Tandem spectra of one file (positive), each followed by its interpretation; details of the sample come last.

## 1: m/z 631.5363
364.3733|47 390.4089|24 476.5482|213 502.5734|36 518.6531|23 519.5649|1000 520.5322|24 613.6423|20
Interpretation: Likely inorganic or metal-containing ion. This scan alone may not settle the call. (p = 0.74). Observed at 1960 s.

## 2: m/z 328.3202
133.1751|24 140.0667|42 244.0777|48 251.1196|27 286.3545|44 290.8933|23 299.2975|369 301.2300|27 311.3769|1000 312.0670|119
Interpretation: Ion formula C20H42NO2+; adduct and structure open. Much of the strong signal is not assigned to this ion. Observed at 1961 s.

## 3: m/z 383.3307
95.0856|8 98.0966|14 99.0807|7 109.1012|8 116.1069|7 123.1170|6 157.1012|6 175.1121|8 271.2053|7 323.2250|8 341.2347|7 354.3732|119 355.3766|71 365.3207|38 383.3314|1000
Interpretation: Tentative composition C27H43O+. This scan alone may not settle the call. Observed at 1964 s.

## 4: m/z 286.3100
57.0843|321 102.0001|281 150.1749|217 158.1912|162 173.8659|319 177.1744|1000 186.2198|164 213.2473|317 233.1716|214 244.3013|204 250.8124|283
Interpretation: Tentative composition C18H40NO+. Much of the strong signal is not assigned to this ion. Observed at 1965 s.

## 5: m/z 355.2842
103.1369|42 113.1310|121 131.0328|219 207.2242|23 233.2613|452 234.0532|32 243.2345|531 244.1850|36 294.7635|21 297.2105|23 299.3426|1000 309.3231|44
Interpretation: Tentative composition C21H39O4+. This scan alone may not settle the call. Much of the strong signal is not assigned to this ion. Observed at 1966 s.

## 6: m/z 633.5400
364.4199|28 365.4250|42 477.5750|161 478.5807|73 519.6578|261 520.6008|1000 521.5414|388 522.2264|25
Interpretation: Likely inorganic or metal-containing ion. (p = 0.80). Observed at 1966 s.

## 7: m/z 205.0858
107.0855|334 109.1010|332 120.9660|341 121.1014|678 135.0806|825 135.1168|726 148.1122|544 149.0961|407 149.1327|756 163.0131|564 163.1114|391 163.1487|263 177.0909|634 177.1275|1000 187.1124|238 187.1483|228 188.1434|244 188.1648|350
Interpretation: Ion formula C12H13O3+; adduct and structure open. Observed at 1968 s.

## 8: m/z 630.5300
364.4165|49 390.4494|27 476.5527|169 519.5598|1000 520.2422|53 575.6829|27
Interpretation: Likely inorganic or metal-containing ion. This scan alone may not settle the call. (p = 0.73). Observed at 1973 s.

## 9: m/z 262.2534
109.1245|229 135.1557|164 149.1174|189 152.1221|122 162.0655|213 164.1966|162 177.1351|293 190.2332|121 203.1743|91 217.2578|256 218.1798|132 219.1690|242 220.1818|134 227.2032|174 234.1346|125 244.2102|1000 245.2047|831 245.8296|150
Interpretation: Tentative composition C18H32N+. This scan alone may not settle the call. Observed at 1974 s.

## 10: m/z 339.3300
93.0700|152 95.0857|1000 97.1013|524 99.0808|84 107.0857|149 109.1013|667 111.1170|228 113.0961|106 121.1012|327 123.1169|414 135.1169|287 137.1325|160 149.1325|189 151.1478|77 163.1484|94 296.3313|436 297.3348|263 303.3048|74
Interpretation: Fragments with one fitting formula: 137.1325 C10H17+, 135.1169 C10H15+, 123.1169 C9H15+, 121.1012 C9H13+, 111.1170 C8H15+, 109.1013 C8H13+, 107.0857 C8H11+, 97.1013 C7H13+, 95.0857 C7H11+, 93.0700 C7H9+. No confident formula. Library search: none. Observed at 1975 s.

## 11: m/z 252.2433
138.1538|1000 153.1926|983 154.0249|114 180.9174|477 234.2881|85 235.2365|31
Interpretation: Ion formula C15H30N3+; adduct and structure open. This scan alone may not settle the call. Much of the strong signal is not assigned to this ion. Observed at 1980 s.

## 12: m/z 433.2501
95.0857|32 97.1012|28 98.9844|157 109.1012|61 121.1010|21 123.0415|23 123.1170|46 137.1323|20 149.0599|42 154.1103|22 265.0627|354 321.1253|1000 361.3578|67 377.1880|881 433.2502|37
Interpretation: C25H38O4P+; most likely C25H37O4P as [M+H]+. No structure assigned. (p = 0.84). Observed at 1980 s.
Fragment ions: 433.2502 C25H38O4P+ precursor; 377.1880 C21H30O4P+; 321.1253 C17H22O4P+; 265.0627 C13H14O4P+; 123.1170 C9H15+; 109.1012 C8H13+; 98.9844 H4O4P+

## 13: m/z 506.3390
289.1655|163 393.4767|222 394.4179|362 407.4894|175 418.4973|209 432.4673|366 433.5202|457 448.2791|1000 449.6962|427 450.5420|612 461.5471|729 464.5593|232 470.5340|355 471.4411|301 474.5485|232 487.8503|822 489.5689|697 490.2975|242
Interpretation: Tentative composition C29H49NO4P+. Another ion of the same compound would help confirm this. Observed at 1981 s.

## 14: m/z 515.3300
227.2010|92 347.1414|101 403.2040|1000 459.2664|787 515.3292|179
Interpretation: C31H48O4P+; most likely C31H47O4P as [M+H]+. No structure assigned. (p = 0.85). Observed at 1983 s.
Fragment ions: 515.3292 C31H48O4P+ precursor; 459.2664 C27H40O4P+; 403.2040 C23H32O4P+; 347.1414 C19H24O4P+

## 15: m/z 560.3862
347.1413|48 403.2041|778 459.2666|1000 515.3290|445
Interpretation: Neutral losses: C2H7N to 515.3290. Tentative formulas, best first: C33H55NO4P+ (96% of fragment height). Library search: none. Observed at 1988 s.

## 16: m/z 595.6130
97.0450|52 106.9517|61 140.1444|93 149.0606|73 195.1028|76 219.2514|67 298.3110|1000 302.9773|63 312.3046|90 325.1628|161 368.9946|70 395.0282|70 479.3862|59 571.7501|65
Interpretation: Tentative composition C38H79N2O2+. (p = 0.61). Observed at 1994 s.
Fragment ions: 298.3110 C19H40NO+; 140.1444 C9H18N+

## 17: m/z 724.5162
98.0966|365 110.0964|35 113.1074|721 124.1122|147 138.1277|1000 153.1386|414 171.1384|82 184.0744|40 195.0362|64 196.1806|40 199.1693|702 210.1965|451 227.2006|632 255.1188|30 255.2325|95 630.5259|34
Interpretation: Fragments with one fitting formula: 153.1386 C9H17N2+, 138.1277 C9H16N+, 124.1122 C8H14N+, 113.1074 C6H13N2+, 98.0966 C6H12N+. No confident formula. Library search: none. Observed at 1994 s.

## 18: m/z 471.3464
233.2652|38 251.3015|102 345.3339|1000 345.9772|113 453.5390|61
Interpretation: Ion formula C30H47O4+; adduct and structure open. This scan alone may not settle the call. Observed at 1998 s.

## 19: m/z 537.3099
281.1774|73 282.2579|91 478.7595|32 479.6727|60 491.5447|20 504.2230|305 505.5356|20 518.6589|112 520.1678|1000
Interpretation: Tentative composition C31H47NaO4P+. Another ion of the same compound would help confirm this. Observed at 2001 s.

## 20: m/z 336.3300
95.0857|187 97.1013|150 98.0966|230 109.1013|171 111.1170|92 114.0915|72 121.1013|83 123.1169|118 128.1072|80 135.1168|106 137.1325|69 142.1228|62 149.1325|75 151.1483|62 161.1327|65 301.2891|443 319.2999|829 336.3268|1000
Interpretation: Fragments with one fitting formula: 135.1168 C10H15+, 123.1169 C9H15+, 121.1013 C9H13+, 111.1170 C8H15+, 109.1013 C8H13+, 98.0966 C6H12N+, 97.1013 C7H13+, 95.0857 C7H11+. No confident formula. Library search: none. Observed at 2003 s.

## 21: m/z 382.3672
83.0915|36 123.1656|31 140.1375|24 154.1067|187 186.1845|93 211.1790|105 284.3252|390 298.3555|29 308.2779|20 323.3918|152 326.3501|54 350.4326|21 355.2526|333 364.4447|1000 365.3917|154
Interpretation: Tentative composition C24H48NO2+. Much of the strong signal is not assigned to this ion. Observed at 2005 s.

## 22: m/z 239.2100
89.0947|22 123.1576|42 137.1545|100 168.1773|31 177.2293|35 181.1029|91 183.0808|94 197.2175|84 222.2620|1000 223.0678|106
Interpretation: Ion formula C14H27N2O+; adduct and structure open. This scan alone may not settle the call. Much of the strong signal is not assigned to this ion. Observed at 2008 s.

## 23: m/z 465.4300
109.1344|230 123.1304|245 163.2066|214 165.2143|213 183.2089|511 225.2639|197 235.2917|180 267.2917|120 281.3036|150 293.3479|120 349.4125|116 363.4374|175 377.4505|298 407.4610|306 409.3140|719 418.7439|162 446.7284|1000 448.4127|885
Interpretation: Ion formula C30H57O3+; adduct and structure open. This scan alone may not settle the call. Much of the strong signal is not assigned to this ion. Observed at 2010 s.

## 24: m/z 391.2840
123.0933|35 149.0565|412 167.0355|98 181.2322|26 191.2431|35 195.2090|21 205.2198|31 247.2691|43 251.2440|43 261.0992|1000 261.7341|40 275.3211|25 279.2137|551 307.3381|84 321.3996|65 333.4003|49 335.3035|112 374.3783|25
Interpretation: Tentative composition C24H39O4+. Much of the strong signal is not assigned to this ion. Observed at 2015 s.

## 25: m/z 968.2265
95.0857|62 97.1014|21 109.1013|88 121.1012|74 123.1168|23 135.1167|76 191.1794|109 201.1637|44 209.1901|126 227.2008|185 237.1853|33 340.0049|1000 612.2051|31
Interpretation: Fragments with one fitting formula: 135.1167 C10H15+, 121.1012 C9H13+, 109.1013 C8H13+, 95.0857 C7H11+. No confident formula. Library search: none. Observed at 2015 s.

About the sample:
Organism: Homo sapiens
Acquired on: LTQ Orbitrap Velos
Method: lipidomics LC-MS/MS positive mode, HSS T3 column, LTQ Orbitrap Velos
Time: 24 h
Treatment: mock infection
Material: primary human airway epithelial cells
Title: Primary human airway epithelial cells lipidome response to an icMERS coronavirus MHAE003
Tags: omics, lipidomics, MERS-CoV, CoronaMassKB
